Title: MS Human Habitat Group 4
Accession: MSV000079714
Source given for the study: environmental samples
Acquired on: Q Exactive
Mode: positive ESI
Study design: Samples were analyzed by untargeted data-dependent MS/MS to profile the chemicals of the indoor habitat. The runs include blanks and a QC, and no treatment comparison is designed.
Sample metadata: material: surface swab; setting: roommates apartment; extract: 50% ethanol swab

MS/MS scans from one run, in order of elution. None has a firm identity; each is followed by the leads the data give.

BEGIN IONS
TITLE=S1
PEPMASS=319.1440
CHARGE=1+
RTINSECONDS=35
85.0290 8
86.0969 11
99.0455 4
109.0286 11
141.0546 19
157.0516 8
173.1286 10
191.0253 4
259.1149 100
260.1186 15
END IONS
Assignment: Small ions: 173.1286 C8H17N2O2+, 109.0286 C6H5O2+, 86.0969 C5H12N+, 85.0290 C4H5O2+.

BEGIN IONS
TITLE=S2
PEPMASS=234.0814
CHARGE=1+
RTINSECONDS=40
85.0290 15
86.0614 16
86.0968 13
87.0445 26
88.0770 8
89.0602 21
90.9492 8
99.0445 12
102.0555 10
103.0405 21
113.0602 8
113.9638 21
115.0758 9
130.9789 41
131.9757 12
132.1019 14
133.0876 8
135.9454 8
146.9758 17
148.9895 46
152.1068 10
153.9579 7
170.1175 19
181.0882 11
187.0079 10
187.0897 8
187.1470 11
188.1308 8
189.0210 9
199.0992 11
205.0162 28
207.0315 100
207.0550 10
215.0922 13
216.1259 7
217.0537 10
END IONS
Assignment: Small ions: 115.0758 C6H11O2+, 113.0602 C6H9O2+, 102.0555 C4H8NO2+, 99.0445 C5H7O2+, 89.0602 C4H9O2+, 87.0445 C4H7O2+, 86.0968 C5H12N+, 85.0290 C4H5O2+. Commonly read as 89.0602 (polyethylene glycol unit), though other structures fit.

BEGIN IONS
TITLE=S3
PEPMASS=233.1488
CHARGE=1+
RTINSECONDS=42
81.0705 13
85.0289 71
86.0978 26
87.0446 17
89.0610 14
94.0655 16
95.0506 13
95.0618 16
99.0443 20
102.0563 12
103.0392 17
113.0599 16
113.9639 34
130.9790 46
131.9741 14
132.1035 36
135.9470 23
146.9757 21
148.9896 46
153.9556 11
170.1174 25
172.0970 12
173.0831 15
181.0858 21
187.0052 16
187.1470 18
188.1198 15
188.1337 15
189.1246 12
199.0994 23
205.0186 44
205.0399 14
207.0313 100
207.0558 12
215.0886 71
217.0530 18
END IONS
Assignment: Best ion formula, uncertain: C10H21N2O4+. This spectrum alone may not be enough to confirm it. Much of the strong signal is not assigned to this ion.
